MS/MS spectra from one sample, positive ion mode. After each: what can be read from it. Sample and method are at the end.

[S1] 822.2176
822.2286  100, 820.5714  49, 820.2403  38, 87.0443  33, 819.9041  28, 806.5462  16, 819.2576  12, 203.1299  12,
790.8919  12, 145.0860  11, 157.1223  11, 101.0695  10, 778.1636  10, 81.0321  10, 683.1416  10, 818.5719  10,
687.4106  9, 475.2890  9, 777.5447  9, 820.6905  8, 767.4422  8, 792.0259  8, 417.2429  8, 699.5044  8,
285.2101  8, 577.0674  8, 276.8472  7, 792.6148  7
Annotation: Small ions: 157.1223 C9H17O2+, 145.0860 C7H13O3+, 87.0443 C4H7O2+. Formula: undetermined. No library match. It comes off at 10.6 min.

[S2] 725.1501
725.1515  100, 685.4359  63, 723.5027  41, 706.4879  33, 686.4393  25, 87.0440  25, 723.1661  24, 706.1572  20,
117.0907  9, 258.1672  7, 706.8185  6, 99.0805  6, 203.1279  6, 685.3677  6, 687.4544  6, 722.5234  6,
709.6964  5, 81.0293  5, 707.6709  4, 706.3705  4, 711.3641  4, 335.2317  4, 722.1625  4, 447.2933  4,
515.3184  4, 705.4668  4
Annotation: Small ions: 99.0805 C6H11O+, 87.0440 C4H7O2+. Formula: undetermined. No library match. It comes off at 10.6 min.

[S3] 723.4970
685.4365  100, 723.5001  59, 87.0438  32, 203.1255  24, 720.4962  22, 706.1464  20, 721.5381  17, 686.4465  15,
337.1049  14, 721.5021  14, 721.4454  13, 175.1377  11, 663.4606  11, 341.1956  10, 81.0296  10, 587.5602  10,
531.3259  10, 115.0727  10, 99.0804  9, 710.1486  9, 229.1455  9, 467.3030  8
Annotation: Small ions: 99.0804 C6H11O+, 87.0438 C4H7O2+. Formula: undetermined. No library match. It comes off at 10.6 min.

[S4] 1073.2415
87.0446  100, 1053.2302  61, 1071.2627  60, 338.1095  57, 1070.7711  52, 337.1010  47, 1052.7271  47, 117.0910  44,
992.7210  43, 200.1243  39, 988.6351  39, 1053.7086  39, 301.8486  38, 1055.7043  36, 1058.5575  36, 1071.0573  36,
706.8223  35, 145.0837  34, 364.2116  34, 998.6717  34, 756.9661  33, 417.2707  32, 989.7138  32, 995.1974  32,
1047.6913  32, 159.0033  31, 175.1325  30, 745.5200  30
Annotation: Best ion formula, uncertain: C48H49O28+. Much of the strong signal is not assigned to this ion. It comes off at 10.7 min.

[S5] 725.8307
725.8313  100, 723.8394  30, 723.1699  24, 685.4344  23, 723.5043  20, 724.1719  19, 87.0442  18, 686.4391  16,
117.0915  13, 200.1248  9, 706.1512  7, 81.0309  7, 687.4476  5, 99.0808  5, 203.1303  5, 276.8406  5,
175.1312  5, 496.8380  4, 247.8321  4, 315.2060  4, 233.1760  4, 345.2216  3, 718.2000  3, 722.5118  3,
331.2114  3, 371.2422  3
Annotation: Small ions: 117.0915 C6H13O2+, 99.0808 C6H11O+, 87.0442 C4H7O2+. Formula: undetermined. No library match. It comes off at 10.7 min.

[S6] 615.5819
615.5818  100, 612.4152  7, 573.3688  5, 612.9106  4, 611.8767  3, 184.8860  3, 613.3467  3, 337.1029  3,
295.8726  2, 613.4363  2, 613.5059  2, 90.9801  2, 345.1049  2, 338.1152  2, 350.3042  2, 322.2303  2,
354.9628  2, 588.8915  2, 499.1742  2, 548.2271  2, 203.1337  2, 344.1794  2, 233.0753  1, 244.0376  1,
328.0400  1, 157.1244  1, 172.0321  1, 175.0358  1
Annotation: Best ion formula, uncertain: C38H76N2NaO2+. This ion alone may not settle the call. It comes off at 10.8 min.

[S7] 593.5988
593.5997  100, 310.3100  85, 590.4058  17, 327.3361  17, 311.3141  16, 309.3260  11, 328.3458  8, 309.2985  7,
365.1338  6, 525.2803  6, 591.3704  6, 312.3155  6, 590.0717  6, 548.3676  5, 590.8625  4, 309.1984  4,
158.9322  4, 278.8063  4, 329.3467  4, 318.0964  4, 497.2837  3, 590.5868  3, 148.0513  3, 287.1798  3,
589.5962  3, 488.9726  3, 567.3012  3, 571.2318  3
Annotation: Tentatively CCCCCCCCCCCCCCCCCC(=O)NCCNC(=O)CCCCCCCCCCCCCCCCC or a related isomer (C38H76N2O2, [M+H]+). Class: Fatty Acyls. Estimated probability 0.68. It comes off at 10.8 min.
Ranked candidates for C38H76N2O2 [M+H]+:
  CCCCCCCCCCCCCCCCCC(=O)NCCNC(=O)CCCCCCCCCCCCCCCCC: 68%
  none of these: 32%
Fragment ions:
  593.5997 C38H77N2O2+ precursor
  327.3361 C20H43N2O+
  310.3100 C20H40NO+
  309.3260 C20H41N2+

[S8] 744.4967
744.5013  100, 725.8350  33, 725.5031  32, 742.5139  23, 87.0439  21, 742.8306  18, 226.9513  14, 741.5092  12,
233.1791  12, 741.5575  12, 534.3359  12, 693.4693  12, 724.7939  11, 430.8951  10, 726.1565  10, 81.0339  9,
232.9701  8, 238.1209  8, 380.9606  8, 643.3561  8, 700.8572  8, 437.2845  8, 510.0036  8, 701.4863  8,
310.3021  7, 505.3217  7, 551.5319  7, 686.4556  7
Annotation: Small ions: 87.0439 C4H7O2+, 81.0339 C5H5O+. Formula: undetermined. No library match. It comes off at 10.9 min.

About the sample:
Species: Homo sapiens
MS platform: maXis
Run details: material: feces
Project: Danone fermentation study
Accession: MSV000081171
